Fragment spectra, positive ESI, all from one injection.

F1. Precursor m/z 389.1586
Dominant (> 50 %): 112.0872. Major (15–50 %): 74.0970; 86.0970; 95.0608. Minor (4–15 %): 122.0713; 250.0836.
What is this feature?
Fragments with one fitting formula: 122.0713 C6H8N3+, 112.0872 C5H10N3+, 95.0608 C5H7N2+, 86.0970 C5H12N+, 74.0970 C4H12N+. tR 151 s.

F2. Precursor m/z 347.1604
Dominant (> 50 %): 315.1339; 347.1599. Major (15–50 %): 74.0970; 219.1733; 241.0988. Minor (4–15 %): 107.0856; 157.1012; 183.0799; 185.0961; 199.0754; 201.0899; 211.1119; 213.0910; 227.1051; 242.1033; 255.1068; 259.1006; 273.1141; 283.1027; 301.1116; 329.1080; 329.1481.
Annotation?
C18H23N2O5+; most likely C18H22N2O5 as [M+H]+. No structure assigned. A better scan would help confirm this. tR 155 s.
Fragment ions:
- 74.0970: C4H12N+
- 107.0856: C8H11+
- 157.1012: C12H13+
- 185.0961: C13H13O+
- 199.0754: C13H11O2+
- 211.1119: C15H15O+
- 213.0910: C14H13O2+
- 241.0988: C14H13N2O2+
- 315.1339: C17H19N2O4+ (CH4O lost)
- 347.1599: C18H23N2O5+ (precursor)

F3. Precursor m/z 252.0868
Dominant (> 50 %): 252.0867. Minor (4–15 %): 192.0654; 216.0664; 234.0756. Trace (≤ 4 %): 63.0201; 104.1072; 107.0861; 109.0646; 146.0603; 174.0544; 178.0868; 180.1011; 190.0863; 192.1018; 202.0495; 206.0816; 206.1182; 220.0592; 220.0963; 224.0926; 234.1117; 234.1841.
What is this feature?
The ion is C12H14NO5+. tR 159 s.

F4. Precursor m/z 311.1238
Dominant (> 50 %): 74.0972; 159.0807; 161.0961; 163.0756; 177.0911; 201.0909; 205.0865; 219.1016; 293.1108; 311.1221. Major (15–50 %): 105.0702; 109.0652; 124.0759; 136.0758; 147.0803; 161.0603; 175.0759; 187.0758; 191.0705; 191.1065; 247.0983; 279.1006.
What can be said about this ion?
Best ion formula, uncertain: C14H19N2O6+. tR 159 s.
Fragment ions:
- 74.0972: C4H12N+
- 105.0702: C8H9+
- 109.0652: C7H9O+
- 124.0759: C7H10NO+
- 136.0758: C8H10NO+
- 147.0803: C10H11O+
- 159.0807: C11H11O+
- 161.0603: C10H9O2+
- 161.0961: C11H13O+
- 163.0756: C10H11O2+
- 175.0759: C11H11O2+
- 177.0911: C11H13O2+
- 187.0758: C12H11O2+
- 191.0705: C11H11O3+
- 191.1065: C12H15O2+
- 201.0909: C13H13O2+
- 205.0865: C12H13O3+
- 219.1016: C13H15O3+ (CH4N2O3 lost)
- 311.1221: C14H19N2O6+ (precursor)

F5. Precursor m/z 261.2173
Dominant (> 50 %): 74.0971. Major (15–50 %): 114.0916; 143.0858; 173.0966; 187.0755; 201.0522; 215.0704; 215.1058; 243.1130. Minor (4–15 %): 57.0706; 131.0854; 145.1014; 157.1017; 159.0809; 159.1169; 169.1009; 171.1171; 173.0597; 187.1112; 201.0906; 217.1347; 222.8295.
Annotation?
Fragments with one fitting formula: 114.0916 C6H12NO+, 74.0971 C4H12N+. tR 160 s.

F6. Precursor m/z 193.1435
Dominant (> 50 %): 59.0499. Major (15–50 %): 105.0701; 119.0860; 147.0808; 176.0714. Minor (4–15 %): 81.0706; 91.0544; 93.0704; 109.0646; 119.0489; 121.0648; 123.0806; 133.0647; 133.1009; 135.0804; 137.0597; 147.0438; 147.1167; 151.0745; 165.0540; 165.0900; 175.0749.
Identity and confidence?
Best ion formula, uncertain: C9H21O4+. tR 161 s.
Fragment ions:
- 59.0499: C3H7O+
- 81.0706: C6H9+
- 91.0544: C7H7+
- 93.0704: C7H9+
- 105.0701: C8H9+ (CH12O4 lost)
- 109.0646: C7H9O+ (C2H12O3 lost)
- 123.0806: C8H11O+ (CH10O3 lost)

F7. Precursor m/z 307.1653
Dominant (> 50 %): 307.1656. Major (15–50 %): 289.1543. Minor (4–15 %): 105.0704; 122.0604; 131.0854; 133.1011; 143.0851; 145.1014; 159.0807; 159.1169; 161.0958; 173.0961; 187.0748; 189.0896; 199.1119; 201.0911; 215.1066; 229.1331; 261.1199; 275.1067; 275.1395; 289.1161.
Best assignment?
Best ion formula, uncertain: C16H23N2O4+. tR 162 s.
Fragment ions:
- 105.0704: C8H9+
- 122.0604: C7H8NO+
- 131.0854: C10H11+
- 133.1011: C10H13+
- 143.0851: C11H11+
- 145.1014: C11H13+
- 159.0807: C11H11O+
- 159.1169: C12H15+
- 161.0958: C11H13O+
- 173.0961: C12H13O+
- 199.1119: C14H15O+
- 201.0911: C13H13O2+
- 215.1066: C14H15O2+ (C2H8N2O2 lost)
- 275.1395: C15H19N2O3+ (CH4O lost)
- 307.1656: C16H23N2O4+ (precursor)

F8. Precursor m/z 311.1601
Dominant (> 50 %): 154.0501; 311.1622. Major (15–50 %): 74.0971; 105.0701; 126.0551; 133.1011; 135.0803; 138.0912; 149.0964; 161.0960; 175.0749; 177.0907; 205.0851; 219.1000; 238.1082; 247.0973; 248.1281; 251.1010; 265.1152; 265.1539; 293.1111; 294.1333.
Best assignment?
Best ion formula, uncertain: C15H23N2O5+. tR 163 s.
Fragment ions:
- 74.0971: C4H12N+
- 105.0701: C8H9+
- 126.0551: C6H8NO2+
- 133.1011: C10H13+
- 135.0803: C9H11O+
- 138.0912: C8H12NO+
- 149.0964: C10H13O+
- 154.0501: C7H8NO3+
- 161.0960: C11H13O+
- 175.0749: C11H11O2+
- 177.0907: C11H13O2+
- 238.1082: C12H16NO4+ (C3H7NO lost)
- 247.0973: C14H15O4+ (CH8N2O lost)
- 248.1281: C14H18NO3+ (CH5NO2 lost)
- 311.1622: C15H23N2O5+ (precursor)

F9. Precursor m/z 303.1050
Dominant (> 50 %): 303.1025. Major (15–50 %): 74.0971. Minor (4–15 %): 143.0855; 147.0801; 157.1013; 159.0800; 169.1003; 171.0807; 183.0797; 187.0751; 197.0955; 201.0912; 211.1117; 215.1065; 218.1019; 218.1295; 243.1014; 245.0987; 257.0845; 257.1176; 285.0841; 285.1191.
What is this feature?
Fragments with one fitting formula: 157.1013 C12H13+, 143.0855 C11H11+. tR 164 s.

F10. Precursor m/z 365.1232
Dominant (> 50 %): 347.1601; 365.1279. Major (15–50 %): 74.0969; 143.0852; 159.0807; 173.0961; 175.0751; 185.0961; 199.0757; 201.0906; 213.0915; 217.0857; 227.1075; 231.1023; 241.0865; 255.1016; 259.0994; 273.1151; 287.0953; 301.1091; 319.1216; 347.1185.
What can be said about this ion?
Mass differences fit CH2O2 + H2O to 301.1091. Fragments with one fitting formula: 159.0807 C11H11O+, 74.0969 C4H12N+. tR 166 s.

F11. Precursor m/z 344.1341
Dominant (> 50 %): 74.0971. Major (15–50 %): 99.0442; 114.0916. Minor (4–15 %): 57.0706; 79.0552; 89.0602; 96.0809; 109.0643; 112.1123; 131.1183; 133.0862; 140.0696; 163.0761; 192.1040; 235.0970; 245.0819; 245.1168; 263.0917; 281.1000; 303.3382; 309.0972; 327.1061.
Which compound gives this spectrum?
Best ion formula, uncertain: C15H22NO8+. tR 166 s.
Fragment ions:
- 57.0706: C4H9+
- 74.0971: C4H12N+
- 79.0552: C6H7+
- 89.0602: C4H9O2+
- 96.0809: C6H10N+
- 99.0442: C5H7O2+
- 109.0643: C7H9O+
- 112.1123: C7H14N+
- 114.0916: C6H12NO+
- 133.0862: C6H13O3+
- 163.0761: C10H11O2+
- 235.0970: C13H15O4+
- 245.0819: C14H13O4+ (CH9NO4 lost)
- 263.0917: C14H15O5+ (CH7NO3 lost)
- 309.0972: C15H17O7+ (H2O + NH3 lost)

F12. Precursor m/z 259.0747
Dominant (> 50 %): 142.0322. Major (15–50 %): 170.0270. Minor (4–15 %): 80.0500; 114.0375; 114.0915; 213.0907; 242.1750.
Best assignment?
C10H15N2O4S+; most likely C10H14N2O4S as [M+H]+. No structure assigned. Class: Carboxylic acids and derivatives. tR 167 s.
Fragment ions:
- 80.0500: C5H6N+
- 114.0375: C5H8NS+
- 114.0915: C6H12NO+
- 142.0322: C6H8NOS+
- 170.0270: C7H8NO2S+ (C3H7NO2 lost)

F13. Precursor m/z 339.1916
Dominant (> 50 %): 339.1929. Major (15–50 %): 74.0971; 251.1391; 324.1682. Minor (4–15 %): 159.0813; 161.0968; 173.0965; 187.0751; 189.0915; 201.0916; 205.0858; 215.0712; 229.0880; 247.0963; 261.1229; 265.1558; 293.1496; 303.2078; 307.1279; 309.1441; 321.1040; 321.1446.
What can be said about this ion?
Tentative formulas, best first: C17H27N2O5+ 0.36. Mass differences fit C2H6O to 293.1496. Fragments with one fitting formula: 74.0971 C4H12N+. tR 168 s.

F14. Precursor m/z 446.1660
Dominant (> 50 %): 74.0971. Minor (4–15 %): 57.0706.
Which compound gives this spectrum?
Fragments with one fitting formula: 74.0971 C4H12N+. tR 168 s.

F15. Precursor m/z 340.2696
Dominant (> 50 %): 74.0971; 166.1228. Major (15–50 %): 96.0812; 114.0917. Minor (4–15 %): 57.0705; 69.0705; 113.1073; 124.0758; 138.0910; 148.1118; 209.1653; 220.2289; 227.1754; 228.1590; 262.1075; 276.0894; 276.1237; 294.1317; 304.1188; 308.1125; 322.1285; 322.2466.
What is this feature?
Fragments with one fitting formula: 124.0758 C7H10NO+, 114.0917 C6H12NO+, 113.1073 C6H13N2+, 96.0812 C6H10N+, 74.0971 C4H12N+, 69.0705 C5H9+, 57.0705 C4H9+. tR 176 s.

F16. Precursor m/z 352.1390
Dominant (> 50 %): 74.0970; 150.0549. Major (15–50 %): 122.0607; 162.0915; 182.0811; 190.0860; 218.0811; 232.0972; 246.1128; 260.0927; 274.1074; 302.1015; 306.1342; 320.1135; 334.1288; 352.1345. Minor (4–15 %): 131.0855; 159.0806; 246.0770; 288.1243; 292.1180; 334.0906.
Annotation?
C17H22NO7+; most likely C17H21NO7 as [M+H]+. No structure assigned. tR 176 s.
Fragment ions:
- 74.0970: C4H12N+
- 122.0607: C7H8NO+
- 131.0855: C10H11+
- 150.0549: C8H8NO2+
- 159.0806: C11H11O+
- 162.0915: C10H12NO+
- 182.0811: C9H12NO3+
- 190.0860: C11H12NO2+
- 218.0811: C12H12NO3+
- 232.0972: C13H14NO3+
- 246.0770: C13H12NO4+
- 246.1128: C14H16NO3+
- 260.0927: C14H14NO4+ (C3H8O3 lost)
- 274.1074: C15H16NO4+ (C2H6O3 lost)
- 288.1243: C16H18NO4+ (CH2O2 + H2O lost)
- 292.1180: C15H18NO5+ (C2H4O2 lost)
- 306.1342: C16H20NO5+ (CH2O2 lost)
- 320.1135: C16H18NO6+ (CH4O lost)
- 334.1288: C17H20NO6+ (H2O lost)

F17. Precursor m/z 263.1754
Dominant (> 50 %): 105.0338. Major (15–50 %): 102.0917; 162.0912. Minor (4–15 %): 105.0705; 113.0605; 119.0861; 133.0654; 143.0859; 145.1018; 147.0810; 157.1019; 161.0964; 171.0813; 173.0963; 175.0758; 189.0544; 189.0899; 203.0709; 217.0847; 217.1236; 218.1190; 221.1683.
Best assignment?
Best ion formula, uncertain: C15H23N2O2+. tR 177 s.
Fragment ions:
- 102.0917: C5H12NO+
- 105.0338: C7H5O+
- 105.0705: C8H9+
- 113.0605: C6H9O2+
- 119.0861: C9H11+
- 133.0654: C9H9O+
- 143.0859: C11H11+
- 145.1018: C11H13+
- 147.0810: C10H11O+
- 157.1019: C12H13+
- 161.0964: C11H13O+
- 162.0912: C10H12NO+
- 171.0813: C12H11O+ (C3H12N2O lost)
- 173.0963: C12H13O+ (C3H10N2O lost)
- 175.0758: C11H11O2+ (C4H12N2 lost)
- 217.1236: C14H17O2+ (CH6N2 lost)
- 218.1190: C13H16NO2+ (C2H7N lost)

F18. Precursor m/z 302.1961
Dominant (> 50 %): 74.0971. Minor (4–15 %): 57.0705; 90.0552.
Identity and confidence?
Best ion formula, uncertain: C15H28NO5+. tR 180 s.
Fragment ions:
- 57.0705: C4H9+
- 74.0971: C4H12N+
- 90.0552: C3H8NO2+

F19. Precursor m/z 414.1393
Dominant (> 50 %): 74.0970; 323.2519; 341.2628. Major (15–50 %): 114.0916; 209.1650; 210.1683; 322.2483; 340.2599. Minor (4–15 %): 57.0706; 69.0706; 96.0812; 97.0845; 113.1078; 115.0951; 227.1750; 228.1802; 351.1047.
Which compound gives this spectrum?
Fragments with one fitting formula: 114.0916 C6H12NO+, 113.1078 C6H13N2+, 96.0812 C6H10N+, 74.0970 C4H12N+. tR 182 s.

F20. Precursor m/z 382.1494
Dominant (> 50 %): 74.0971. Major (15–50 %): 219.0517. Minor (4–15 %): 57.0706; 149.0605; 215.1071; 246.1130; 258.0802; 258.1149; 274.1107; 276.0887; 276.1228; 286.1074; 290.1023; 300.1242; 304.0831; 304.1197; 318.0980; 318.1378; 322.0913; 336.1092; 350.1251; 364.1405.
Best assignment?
Best ion formula, uncertain: C18H24NO8+. tR 185 s.
Fragment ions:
- 57.0706: C4H9+
- 74.0971: C4H12N+
- 149.0605: C9H9O2+
- 215.1071: C14H15O2+
- 246.1130: C14H16NO3+
- 286.1074: C16H16NO4+ (C2H8O4 lost)
- 290.1023: C15H16NO5+ (C3H8O3 lost)
- 300.1242: C17H18NO4+ (CH6O4 lost)
- 304.0831: C15H14NO6+ (C3H10O2 lost)
- 304.1197: C16H18NO5+ (C2H6O3 lost)
- 318.0980: C16H16NO6+ (C2H8O2 lost)
- 336.1092: C16H18NO7+ (C2H6O lost)
- 350.1251: C17H20NO7+ (CH4O lost)
- 364.1405: C18H22NO7+ (H2O lost)

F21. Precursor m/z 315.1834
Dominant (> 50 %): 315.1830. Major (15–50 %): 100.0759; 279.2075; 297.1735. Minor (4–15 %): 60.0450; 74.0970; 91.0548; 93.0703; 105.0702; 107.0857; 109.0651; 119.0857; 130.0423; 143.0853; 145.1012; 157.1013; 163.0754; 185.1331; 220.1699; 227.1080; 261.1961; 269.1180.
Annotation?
Tentative formulas, best first: C16H28ClN2O2+ 0.16. Mass differences fit H2O to 297.1735, HCl to 279.2075. Fragments with one fitting formula: 157.1013 C12H13+, 145.1012 C11H13+, 119.0857 C9H11+, 109.0651 C7H9O+, 107.0857 C8H11+, 105.0702 C8H9+, 100.0759 C5H10NO+, 93.0703 C7H9+, 91.0548 C7H7+, 74.0970 C4H12N+, 60.0450 C2H6NO+. tR 186 s.

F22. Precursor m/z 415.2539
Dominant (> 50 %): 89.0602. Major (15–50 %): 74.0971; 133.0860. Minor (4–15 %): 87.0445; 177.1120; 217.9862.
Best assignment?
[M+H]+ of C18H38O10, probably Nonaethylene glycol, OCCOCCOCCOCCOCCOCCOCCOCCOCCO. tR 187 s.
Possible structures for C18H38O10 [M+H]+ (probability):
- Nonaethylene glycol, OCCOCCOCCOCCOCCOCCOCCOCCOCCO (83%)
- not listed (17%)
Fragment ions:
- 87.0445: C4H7O2+
- 89.0602: C4H9O2+ (piece *CCOCCO)
- 133.0860: C6H13O3+ (piece *CCOCCOCCO)
- 177.1120: C8H17O4+ (piece *CCOCCOCCOCCO)

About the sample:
Source given for the study: environmental samples
Mass spectrometer: Q Exactive
Study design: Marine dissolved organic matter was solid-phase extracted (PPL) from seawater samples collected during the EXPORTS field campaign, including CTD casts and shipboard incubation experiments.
Method: LC-MS/MS positive mode, Q Exactive
Material: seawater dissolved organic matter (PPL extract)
Setting: CTD cast seawater
Project: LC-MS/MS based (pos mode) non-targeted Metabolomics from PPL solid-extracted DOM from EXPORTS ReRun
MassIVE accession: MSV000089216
